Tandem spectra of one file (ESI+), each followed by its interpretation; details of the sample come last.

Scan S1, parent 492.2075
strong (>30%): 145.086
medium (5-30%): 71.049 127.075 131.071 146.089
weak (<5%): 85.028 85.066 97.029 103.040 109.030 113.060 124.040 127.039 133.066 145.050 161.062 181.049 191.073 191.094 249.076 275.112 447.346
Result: Likely formula C21H30O12 ([M+NH4]+, ion C21H34NO12+). This scan alone may not settle the call. Retention time: 2.7 min.
Peaks: 71.049 = C4H7O+; 113.060 = C6H9O2+; 127.039 = C6H7O3+; 127.075 = C7H11O2+; 131.071 = C6H11O3+; 145.086 = C7H13O3+

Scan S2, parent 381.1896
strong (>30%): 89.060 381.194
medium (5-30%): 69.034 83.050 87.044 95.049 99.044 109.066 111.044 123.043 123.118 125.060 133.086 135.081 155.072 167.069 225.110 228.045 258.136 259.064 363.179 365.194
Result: Losses from the precursor: H2O to 363.179. Low-mass fragments fit 109.066 C7H9O+, 89.060 C4H9O2+, 87.044 C4H7O2+, 83.050 C5H7O+. Retention time: 2.7 min.

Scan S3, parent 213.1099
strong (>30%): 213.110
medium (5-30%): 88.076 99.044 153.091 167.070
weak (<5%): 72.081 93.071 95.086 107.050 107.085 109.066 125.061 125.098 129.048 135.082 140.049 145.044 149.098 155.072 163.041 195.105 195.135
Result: Low-mass fragments fit 88.076 C4H10NO+, 72.081 C4H10N+. Retention time: 2.7 min.

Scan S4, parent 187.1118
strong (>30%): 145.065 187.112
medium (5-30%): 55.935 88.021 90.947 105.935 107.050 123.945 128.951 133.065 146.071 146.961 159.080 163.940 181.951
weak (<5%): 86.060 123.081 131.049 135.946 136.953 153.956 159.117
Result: Composition C13H15O+; not identified further. This scan alone may not settle the call. Retention time: 2.7 min.
Peaks: 107.050 = C7H7O+; 131.049 = C9H7O+; 133.065 = C9H9O+; 145.065 = C10H9O+; 159.080 = C11H11O+; 159.117 = C12H15+; 187.112 = C13H15O+ precursor

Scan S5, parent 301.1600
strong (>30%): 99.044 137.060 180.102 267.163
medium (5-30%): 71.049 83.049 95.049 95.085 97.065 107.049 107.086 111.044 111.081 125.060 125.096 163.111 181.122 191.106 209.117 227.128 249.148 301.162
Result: Low-mass fragments fit 107.086 C8H11+, 95.085 C7H11+. Retention time: 2.8 min.

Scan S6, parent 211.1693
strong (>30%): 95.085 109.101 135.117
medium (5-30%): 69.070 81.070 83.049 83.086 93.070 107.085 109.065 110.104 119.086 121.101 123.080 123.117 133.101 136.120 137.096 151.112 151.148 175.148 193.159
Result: Likely formula C13H22O2 ([M+H]+, ion C13H23O2+). Retention time: 2.7 min.
Peaks: 69.070 = C5H9+; 81.070 = C6H9+; 83.049 = C5H7O+; 83.086 = C6H11+; 93.070 = C7H9+; 95.085 = C7H11+; 107.085 = C8H11+; 109.065 = C7H9O+; 109.101 = C8H13+; 121.101 = C9H13+; 123.117 = C9H15+; 133.101 = C10H13+; 135.117 = C10H15+; 137.096 = C9H13O+; 151.112 = C10H15O+; 151.148 = C11H19+; 175.148 = C13H19+; 193.159 = C13H21O+

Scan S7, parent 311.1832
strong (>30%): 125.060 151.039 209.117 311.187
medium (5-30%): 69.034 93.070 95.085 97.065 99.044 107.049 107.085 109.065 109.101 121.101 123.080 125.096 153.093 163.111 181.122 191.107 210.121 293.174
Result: Tentative composition C17H27O5+. This ion alone may not settle the call. Retention time: 2.7 min.
Peaks: 69.034 = C4H5O+; 93.070 = C7H9+; 95.085 = C7H11+; 97.065 = C6H9O+; 99.044 = C5H7O2+; 107.049 = C7H7O+; 107.085 = C8H11+; 109.065 = C7H9O+; 109.101 = C8H13+; 121.101 = C9H13+; 125.060 = C7H9O2+; 151.039 = C8H7O3+; 163.111 = C11H15O+; 181.122 = C11H17O2+; 191.107 = C12H15O2+; 209.117 = C12H17O3+; 293.174 = C17H25O4+; 311.187 = C17H27O5+ precursor

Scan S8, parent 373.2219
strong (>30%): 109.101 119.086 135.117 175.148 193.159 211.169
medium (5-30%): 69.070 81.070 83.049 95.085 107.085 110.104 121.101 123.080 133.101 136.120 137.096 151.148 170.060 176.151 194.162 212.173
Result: Likely formula C19H32O7 ([M+H]+, ion C19H33O7+). Retention time: 2.7 min.
Chance of each structure for C19H32O7 [M+H]+: CC1=CC(=O)CC(C)(C)C1CCC(C)OC1OC(CO)C(O)C(O)C1O 12%; other 88%
Peaks: 69.070 = C5H9+; 81.070 = C6H9+; 83.049 = C5H7O+; 95.085 = C7H11+; 107.085 = C8H11+; 109.101 = C8H13+; 119.086 = C9H11+; 121.101 = C9H13+; 133.101 = C10H13+; 135.117 = C10H15+; 137.096 = C9H13O+; 151.148 = C11H19+; 175.148 = C13H19+; 193.159 = C13H21O+; 211.169 = C13H23O2+

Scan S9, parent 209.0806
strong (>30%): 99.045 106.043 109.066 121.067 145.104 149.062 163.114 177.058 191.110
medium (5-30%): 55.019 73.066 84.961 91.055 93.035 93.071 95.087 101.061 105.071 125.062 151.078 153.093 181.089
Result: Composition C11H13O4+; not identified further. This scan alone may not settle the call. Some main peaks are unassigned, so the spectrum may be mixed. Retention time: 2.8 min.

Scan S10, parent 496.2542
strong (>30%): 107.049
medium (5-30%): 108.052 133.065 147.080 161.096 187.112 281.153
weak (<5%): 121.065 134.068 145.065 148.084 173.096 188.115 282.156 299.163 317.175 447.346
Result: Tentatively OCC1OC(OC(CCc2ccc(O)cc2)CC(O)CCc2ccc(O)cc2)C(O)C(O)C1O or a related isomer (C25H34O9, [M+NH4]+). Retention time: 2.7 min.
Chance of each structure for C25H34O9 [M+NH4]+: OCC1OC(OC(CCc2ccc(O)cc2)CC(O)CCc2ccc(O)cc2)C(O)C(O)C1O 52%; OCC1OC(OC(CCc2ccc(O)cc2)C(O)CCCc2ccc(O)cc2)C(O)C(O)C1O 6%; other 42%
Peaks: 107.049 = C7H7O+; 133.065 = C9H9O+; 147.080 = C10H11O+; 161.096 = C11H13O+; 187.112 = C13H15O+

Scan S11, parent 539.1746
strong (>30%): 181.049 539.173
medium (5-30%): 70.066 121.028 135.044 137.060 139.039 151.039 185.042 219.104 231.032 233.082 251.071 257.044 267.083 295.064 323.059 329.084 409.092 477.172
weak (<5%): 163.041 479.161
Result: Low-mass fragments fit 70.066 C4H8N+. Retention time: 2.6 min.

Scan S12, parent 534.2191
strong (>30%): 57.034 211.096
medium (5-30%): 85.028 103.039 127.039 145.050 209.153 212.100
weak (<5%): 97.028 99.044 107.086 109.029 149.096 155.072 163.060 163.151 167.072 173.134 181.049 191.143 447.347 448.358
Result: Likely formula C23H32O13 ([M+NH4]+, ion C23H36NO13+). Retention time: 2.6 min.
Peaks: 57.034 = C3H5O+; 85.028 = C4H5O2+; 103.039 = C4H7O3+; 127.039 = C6H7O3+; 145.050 = C6H9O4+; 163.060 = C6H11O5+; 209.153 = C13H21O2+; 211.096 = C11H15O4+

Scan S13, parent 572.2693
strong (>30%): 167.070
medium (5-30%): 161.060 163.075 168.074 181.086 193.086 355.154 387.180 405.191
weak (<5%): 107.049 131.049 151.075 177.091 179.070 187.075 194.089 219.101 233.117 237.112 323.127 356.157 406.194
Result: Tentatively Ssioriside, COc1cc(CC(CO)C(COC2OCC(O)C(O)C2O)Cc2cc(OC)c(O)c(OC)c2)cc(OC)c1O or a related isomer (C27H38O12, [M+NH4]+). Retention time: 2.6 min.
Chance of each structure for C27H38O12 [M+NH4]+: Ssioriside, COc1cc(CC(CO)C(COC2OCC(O)C(O)C2O)Cc2cc(OC)c(O)c(OC)c2)cc(OC)c1O 69%; other 31%
Peaks: 131.049 = C9H7O+; 161.060 = C10H9O2+; 163.075 = C10H11O2+; 167.070 = C9H11O3+; 179.070 = C10H11O3+; 181.086 = C10H13O3+; 193.086 = C11H13O3+; 233.117 = C14H17O3+; 405.191 = C22H29O7+

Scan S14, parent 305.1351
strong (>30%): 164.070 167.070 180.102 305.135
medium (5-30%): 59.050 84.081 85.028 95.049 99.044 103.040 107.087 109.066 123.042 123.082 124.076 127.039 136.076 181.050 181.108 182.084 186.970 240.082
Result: Low-mass fragments fit 109.066 C7H9O+, 107.087 C8H11+, 85.028 C4H5O2+, 84.081 C5H10N+, 59.050 C3H7O+. Retention time: 2.6 min.

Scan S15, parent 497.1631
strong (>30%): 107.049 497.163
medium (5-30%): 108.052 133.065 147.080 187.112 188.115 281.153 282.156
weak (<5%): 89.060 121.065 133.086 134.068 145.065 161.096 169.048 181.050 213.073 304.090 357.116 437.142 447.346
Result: Likely formula C21H30O12 ([M+Na]+, ion C21H30NaO12+). This scan alone may not settle the call. Retention time: 2.7 min.
Peaks: 107.049 = C7H7O+; 133.065 = C9H9O+; 147.080 = C10H11O+; 161.096 = C11H13O+; 187.112 = C13H15O+; 497.163 = C21H30NaO12+ precursor

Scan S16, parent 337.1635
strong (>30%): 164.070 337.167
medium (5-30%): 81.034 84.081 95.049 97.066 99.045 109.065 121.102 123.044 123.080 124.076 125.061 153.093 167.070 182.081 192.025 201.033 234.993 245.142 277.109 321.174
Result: Low-mass fragments fit 125.061 C7H9O2+, 121.102 C9H13+, 99.045 C5H7O2+, 97.066 C6H9O+, 84.081 C5H10N+. Retention time: 2.6 min.

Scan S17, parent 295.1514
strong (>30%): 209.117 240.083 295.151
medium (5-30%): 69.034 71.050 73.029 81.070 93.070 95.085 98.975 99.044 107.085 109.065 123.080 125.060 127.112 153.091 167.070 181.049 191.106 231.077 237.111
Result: Tentative composition C14H24NaO5+. This ion alone may not settle the call. Retention time: 2.6 min.
Peaks: 69.034 = C4H5O+; 71.050 = C4H7O+; 73.029 = C3H5O2+; 81.070 = C6H9+; 93.070 = C7H9+; 95.085 = C7H11+; 99.044 = C5H7O2+; 107.085 = C8H11+; 109.065 = C7H9O+; 125.060 = C7H9O2+; 127.112 = C8H15O+; 153.091 = C9H13O2+; 167.070 = C9H11O3+; 191.106 = C12H15O2+; 209.117 = C12H17O3+; 295.151 = C14H24NaO5+ precursor

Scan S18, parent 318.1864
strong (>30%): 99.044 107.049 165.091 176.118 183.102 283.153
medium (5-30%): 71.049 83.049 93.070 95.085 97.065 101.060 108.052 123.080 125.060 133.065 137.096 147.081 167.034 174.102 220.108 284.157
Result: Low-mass fragments fit 95.085 C7H11+, 93.070 C7H9+. Retention time: 2.7 min.

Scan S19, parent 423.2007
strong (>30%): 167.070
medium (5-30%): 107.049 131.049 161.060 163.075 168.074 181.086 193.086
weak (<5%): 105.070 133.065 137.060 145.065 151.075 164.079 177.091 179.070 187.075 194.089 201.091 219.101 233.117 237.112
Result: [M+H]+ of C22H30O8; best candidate, uncertain: 5,5'-Dimethoxysecoisolariciresinol, COc1cc(CC(CO)C(CO)Cc2cc(OC)c(O)c(OC)c2)cc(OC)c1O. Retention time: 2.5 min.
Chance of each structure for C22H30O8 [M+H]+: 5,5'-Dimethoxysecoisolariciresinol, COc1cc(CC(CO)C(CO)Cc2cc(OC)c(O)c(OC)c2)cc(OC)c1O 56%; COc1cc(CC(O)C(O)CC(O)CCc2cc(OC)c(O)c(OC)c2)ccc1O 4%; other 40%
Peaks: 107.049 = C7H7O+; 131.049 = C9H7O+; 161.060 = C10H9O2+; 163.075 = C10H11O2+; 167.070 = C9H11O3+; 181.086 = C10H13O3+; 193.086 = C11H13O3+

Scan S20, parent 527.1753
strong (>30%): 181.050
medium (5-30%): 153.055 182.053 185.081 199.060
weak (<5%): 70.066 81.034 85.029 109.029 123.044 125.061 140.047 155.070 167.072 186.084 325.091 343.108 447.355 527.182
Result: Tentatively COc1cc(C(=O)OCC2OC(Oc3cc(OC)c(OC)c(OC)c3)C(O)C(O)C2O)cc(OC)c1O or a related isomer (C24H30O13, [M+H]+). Retention time: 2.6 min.
Chance of each structure for C24H30O13 [M+H]+: COc1cc(C(=O)OCC2OC(Oc3cc(OC)c(OC)c(OC)c3)C(O)C(O)C2O)cc(OC)c1O 12%; COc1cc(OC)c(OC2OC(COC(=O)c3cc(OC)c(O)c(OC)c3)C(O)C(O)C2O)c(OC)c1 (in silico) 4%; other 84%
Peaks: 153.055 = C8H9O3+; 155.070 = C8H11O3+; 181.050 = C9H9O4+; 185.081 = C9H13O4+; 199.060 = C9H11O5+; 325.091 = C15H17O8+; 527.182 = C24H31O13+ precursor

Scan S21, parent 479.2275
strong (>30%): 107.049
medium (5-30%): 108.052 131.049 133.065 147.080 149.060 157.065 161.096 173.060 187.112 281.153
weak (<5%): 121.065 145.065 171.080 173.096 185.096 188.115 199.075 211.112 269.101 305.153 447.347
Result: Tentatively OCC1OC(OC(CCc2ccc(O)cc2)CC(O)CCc2ccc(O)cc2)C(O)C(O)C1O or a related isomer (C25H34O9, [M+H]+). Retention time: 2.7 min.
Chance of each structure for C25H34O9 [M+H]+: OCC1OC(OC(CCc2ccc(O)cc2)CC(O)CCc2ccc(O)cc2)C(O)C(O)C1O 59%; OCC1OC(OC(CCCCc2ccc(O)c(O)c2)CCc2ccc(O)cc2)C(O)C(O)C1O 5%; other 36%
Peaks: 107.049 = C7H7O+; 131.049 = C9H7O+; 133.065 = C9H9O+; 145.065 = C10H9O+; 147.080 = C10H11O+; 149.060 = C9H9O2+; 157.065 = C11H9O+; 161.096 = C11H13O+; 173.060 = C11H9O2+; 187.112 = C13H15O+; 281.153 = C19H21O2+

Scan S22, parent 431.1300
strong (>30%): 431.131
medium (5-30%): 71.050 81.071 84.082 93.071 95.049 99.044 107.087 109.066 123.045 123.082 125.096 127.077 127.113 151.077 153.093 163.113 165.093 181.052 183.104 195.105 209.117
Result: Low-mass fragments fit 127.113 C8H15O+, 123.045 C7H7O2+, 109.066 C7H9O+, 107.087 C8H11+, 93.071 C7H9+, 84.082 C5H10N+, 81.071 C6H9+, 71.050 C4H7O+. Retention time: 2.6 min.

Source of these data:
Species: Homo sapiens
MS platform: Q Exactive
Preparation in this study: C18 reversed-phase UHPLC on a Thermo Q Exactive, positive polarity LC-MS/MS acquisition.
Material: feces
Method: C18 RP-UHPLC, positive mode, Q Exactive
Title: ONR HumanStudy
